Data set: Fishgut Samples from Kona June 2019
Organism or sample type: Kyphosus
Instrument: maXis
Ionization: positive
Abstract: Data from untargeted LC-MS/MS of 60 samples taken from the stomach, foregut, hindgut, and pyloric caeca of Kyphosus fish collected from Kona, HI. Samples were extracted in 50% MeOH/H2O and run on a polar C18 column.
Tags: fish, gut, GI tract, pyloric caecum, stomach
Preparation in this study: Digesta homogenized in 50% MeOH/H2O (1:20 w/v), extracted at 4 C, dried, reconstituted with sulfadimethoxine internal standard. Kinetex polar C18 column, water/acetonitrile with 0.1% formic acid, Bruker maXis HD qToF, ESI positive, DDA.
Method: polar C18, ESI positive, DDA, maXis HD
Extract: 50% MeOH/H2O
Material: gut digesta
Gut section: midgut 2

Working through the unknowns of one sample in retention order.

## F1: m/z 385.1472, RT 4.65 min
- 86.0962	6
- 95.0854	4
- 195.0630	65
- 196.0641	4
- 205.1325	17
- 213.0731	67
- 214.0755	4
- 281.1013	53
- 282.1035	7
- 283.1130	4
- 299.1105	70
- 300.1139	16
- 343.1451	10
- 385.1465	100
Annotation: [M+Na]+ of C16H26O9, probably CC(O)CC(=O)OC(C)CC(=O)OC(C)CC(=O)OC(C)CC(=O)O. Likely class: Carboxylic acids and derivatives. (p = 0.77).
Candidates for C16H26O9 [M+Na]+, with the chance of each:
- 0.77 CC(O)CC(=O)OC(C)CC(=O)OC(C)CC(=O)OC(C)CC(=O)O
- 0.23 other

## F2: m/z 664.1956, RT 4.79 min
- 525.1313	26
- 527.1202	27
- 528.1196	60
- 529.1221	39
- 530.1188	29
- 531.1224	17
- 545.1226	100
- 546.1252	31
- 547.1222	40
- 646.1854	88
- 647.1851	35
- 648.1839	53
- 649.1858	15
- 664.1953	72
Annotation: Neutral losses: H2O to 646.1854. Tentative formulas, best first: C33H34N3O10S+ (82% of fragment height). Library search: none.

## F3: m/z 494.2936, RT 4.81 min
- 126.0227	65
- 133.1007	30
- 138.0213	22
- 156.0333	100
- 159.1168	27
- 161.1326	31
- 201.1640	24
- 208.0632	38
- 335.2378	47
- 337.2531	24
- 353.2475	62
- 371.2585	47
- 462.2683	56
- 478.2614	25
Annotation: Neutral losses: CH4O to 462.2683. Best ion formula, uncertain: C27H44NO5S+. This ion alone may not settle the call. (p = 0.89)

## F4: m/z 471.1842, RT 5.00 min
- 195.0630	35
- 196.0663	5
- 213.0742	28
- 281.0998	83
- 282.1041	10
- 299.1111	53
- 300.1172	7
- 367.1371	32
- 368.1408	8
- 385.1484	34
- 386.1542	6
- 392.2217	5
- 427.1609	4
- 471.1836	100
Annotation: [M+Na]+ of C20H32O11, probably CC(O)CC(=O)OC(C)CC(=O)OC(C)CC(=O)OC(C)CC(=O)OC(C)CC(=O)O. Likely class: Carboxylic acids and derivatives. (p = 0.77).
Candidates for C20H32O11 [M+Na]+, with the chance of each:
- 0.77 CC(O)CC(=O)OC(C)CC(=O)OC(C)CC(=O)OC(C)CC(=O)OC(C)CC(=O)O
- 0.23 other

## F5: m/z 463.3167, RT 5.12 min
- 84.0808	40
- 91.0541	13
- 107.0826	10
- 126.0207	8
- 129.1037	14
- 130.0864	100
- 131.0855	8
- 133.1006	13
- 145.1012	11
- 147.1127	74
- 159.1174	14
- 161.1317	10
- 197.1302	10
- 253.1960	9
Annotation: Best ion formula, uncertain: C26H43N2O5+. (p = 0.80)

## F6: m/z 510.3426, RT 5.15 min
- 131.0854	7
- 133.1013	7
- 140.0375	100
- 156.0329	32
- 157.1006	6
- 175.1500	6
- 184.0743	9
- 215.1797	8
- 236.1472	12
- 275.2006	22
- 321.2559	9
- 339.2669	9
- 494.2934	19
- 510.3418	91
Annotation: By mass alone: 133.1013 C10H13+, 131.0854 C10H11+. No confident formula. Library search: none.

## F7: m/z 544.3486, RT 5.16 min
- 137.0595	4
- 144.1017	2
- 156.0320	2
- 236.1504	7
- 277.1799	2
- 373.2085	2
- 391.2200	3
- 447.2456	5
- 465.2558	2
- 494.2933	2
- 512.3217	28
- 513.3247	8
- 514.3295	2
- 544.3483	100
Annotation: Neutral losses: CH4O to 512.3217. No confident formula. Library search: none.

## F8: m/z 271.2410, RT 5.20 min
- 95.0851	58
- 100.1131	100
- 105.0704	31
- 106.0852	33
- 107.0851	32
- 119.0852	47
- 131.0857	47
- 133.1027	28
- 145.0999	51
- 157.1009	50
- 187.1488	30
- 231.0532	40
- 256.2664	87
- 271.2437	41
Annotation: By mass alone: 157.1009 C12H13+, 131.0857 C10H11+, 95.0851 C7H11+. No confident formula. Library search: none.

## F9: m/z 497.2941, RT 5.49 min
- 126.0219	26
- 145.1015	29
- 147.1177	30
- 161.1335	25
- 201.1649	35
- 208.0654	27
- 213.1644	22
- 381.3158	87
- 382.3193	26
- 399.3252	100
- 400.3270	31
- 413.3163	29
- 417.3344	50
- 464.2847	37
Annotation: [M+H-2H2O]+ of C27H48O8S: 5b-Cyprinol sulfate, CC(CCCC(CO)COS(=O)(=O)O)C1CCC2C3C(O)CC4CC(O)CCC4(C)C3CC(O)C12C, or an isomer much like it.

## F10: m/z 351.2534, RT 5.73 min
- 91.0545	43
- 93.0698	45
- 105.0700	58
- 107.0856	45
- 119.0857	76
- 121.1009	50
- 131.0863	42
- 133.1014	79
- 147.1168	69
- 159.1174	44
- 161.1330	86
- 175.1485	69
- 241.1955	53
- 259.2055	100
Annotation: C21H35O4+; most likely C21H34O4 as [M+H]+. No structure assigned. (p = 0.92)

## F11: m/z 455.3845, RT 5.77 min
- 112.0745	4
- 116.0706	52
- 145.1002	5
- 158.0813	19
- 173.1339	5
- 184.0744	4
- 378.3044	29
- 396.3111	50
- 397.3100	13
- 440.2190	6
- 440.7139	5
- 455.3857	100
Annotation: Neutral losses: C3H9N to 396.3111. By mass alone: 116.0706 C5H10NO2+. No confident formula. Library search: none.

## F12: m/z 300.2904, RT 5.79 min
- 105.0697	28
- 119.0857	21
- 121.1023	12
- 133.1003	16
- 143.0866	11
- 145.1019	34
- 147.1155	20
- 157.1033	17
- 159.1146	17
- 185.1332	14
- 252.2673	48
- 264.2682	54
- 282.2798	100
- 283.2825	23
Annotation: Neutral losses: H2O to 282.2798, 2 H2O to 264.2682. A weak lead: SPB 18:1;O2, C18H37NO2, [M+H]+.

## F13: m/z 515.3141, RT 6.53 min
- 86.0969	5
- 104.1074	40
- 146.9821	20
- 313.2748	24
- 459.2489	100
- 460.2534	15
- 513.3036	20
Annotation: By mass alone: 104.1074 C5H14NO+, 86.0969 C5H12N+. No confident formula. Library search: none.

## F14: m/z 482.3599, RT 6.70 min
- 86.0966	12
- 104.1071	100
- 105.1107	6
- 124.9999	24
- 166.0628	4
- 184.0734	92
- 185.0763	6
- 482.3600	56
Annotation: Probably LPC O-16:0, C24H52NO6P, as [M+H]+. (p = 0.74)

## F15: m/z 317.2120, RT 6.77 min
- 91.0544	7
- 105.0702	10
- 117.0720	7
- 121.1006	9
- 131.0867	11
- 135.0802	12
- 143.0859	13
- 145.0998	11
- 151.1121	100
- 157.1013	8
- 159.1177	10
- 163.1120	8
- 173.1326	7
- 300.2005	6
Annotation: C20H29O3+; most likely C20H28O3 as [M+H]+. No structure assigned. (p = 0.82).
Candidates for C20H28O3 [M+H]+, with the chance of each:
- 0.22 Cinerin i, CC=CCC1=C(C)C(OC(=O)C2C(C=C(C)C)C2(C)C)CC1=O
- 0.07 CC(C=CC=C(C)CC(=O)C1=C(C)CCCC1(C)C)=CC(=O)O
- 0.71 other

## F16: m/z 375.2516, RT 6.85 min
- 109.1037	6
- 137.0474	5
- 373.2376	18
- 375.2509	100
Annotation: Best ion formula, uncertain: C21H36NaO4+. This ion alone may not settle the call.

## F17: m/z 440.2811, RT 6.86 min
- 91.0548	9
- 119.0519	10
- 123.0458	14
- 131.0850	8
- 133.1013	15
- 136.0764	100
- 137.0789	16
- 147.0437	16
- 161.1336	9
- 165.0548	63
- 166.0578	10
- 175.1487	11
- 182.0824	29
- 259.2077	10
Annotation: C27H38NO4+; most likely C27H37NO4 as [M+H]+. No structure assigned. (p = 0.90)

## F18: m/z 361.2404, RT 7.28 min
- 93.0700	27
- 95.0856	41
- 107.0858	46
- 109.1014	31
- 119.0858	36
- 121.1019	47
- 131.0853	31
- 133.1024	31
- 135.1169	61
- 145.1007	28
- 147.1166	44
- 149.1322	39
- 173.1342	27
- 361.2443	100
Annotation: By mass alone: 135.1169 C10H15+, 121.1019 C9H13+, 107.0858 C8H11+. No confident formula. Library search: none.

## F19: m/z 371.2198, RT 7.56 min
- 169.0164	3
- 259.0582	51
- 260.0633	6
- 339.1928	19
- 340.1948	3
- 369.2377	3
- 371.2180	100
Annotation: Neutral losses: CH4O to 339.1928. C21H32NaO4+; most likely C21H32O4 as [M+Na]+. No structure assigned.

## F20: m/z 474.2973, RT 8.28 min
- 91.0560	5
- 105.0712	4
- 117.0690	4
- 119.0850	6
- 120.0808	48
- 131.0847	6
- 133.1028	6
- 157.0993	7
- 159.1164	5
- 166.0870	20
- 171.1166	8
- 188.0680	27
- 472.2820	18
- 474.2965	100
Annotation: Probably FA 20:4 amide of phenylalanine, C29H41NO3, as [M+Na]+. (p = 0.79)

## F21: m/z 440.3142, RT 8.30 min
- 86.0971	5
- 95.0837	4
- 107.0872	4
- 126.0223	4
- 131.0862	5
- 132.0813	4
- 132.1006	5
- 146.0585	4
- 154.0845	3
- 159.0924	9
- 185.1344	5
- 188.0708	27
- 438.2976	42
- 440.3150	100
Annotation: The ion is C26H43NNaO3+. This ion alone may not settle the call.

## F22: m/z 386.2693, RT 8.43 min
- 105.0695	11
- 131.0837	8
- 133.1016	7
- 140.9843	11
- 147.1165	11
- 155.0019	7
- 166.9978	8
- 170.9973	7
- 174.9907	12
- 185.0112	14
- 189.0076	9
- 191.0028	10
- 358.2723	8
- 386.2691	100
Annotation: The ion is C24H36NO3+.

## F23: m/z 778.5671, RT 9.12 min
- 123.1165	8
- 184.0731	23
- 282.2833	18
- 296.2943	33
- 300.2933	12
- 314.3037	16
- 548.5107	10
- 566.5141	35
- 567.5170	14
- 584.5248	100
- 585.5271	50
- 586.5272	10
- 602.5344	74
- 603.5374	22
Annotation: Neutral losses: C6H8O6 to 602.5344. By mass alone: 123.1165 C9H15+. No confident formula. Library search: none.

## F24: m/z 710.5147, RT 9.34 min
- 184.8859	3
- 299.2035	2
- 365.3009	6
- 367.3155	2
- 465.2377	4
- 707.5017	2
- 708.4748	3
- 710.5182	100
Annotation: The ion is C38H73NNaO9+. This ion alone may not settle the call.

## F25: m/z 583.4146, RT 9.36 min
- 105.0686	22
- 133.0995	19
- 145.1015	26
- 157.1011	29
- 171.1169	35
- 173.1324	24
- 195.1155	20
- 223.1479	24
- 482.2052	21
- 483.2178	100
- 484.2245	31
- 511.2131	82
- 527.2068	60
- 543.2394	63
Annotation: The ion is C40H55O3+. A better scan would help confirm this. Much of the strong signal is not assigned to this ion.

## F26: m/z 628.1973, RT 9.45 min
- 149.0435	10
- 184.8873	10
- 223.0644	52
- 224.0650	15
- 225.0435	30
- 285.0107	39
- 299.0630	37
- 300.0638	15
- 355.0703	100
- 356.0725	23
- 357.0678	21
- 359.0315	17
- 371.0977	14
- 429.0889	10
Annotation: Likely siloxane background ion. (p = 0.95)

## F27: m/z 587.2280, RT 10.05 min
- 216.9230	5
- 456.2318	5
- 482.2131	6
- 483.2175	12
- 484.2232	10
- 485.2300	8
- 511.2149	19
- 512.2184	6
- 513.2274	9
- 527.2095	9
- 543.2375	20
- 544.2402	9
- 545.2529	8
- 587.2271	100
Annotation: Neutral losses: CO2 to 543.2375, C2H2O3 to 513.2274. No confident formula. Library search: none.

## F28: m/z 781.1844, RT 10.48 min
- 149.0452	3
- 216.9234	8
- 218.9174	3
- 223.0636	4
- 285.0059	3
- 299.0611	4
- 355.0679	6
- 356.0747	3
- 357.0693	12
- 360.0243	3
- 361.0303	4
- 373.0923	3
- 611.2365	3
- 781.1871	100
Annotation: Likely siloxane background ion. (p = 0.95)

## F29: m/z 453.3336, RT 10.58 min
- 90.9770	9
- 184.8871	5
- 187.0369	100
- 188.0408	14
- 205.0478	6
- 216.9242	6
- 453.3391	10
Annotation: Best ion formula, uncertain: C28H46NaO3+. (p = 0.58).
Candidates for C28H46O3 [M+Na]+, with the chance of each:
- 0.11 Cc1c(O)cc2c(c1C=O)OC(C)(CCCC(C)CCCC(C)CCCC(C)C)CC2
- 0.10 Cc1cc(O)c(C=O)c2c1OC(C)(CCCC(C)CCCC(C)CCCC(C)C)CC2
- 0.06 CC(=O)c1c(O)ccc2c1OC(C)(CCCC(C)CCCC(C)CCCC(C)C)CC2
- 0.04 CC(=O)c1cc2c(cc1O)OC(C)(CCCC(C)CCCC(C)CCCC(C)C)CC2
- 0.69 other
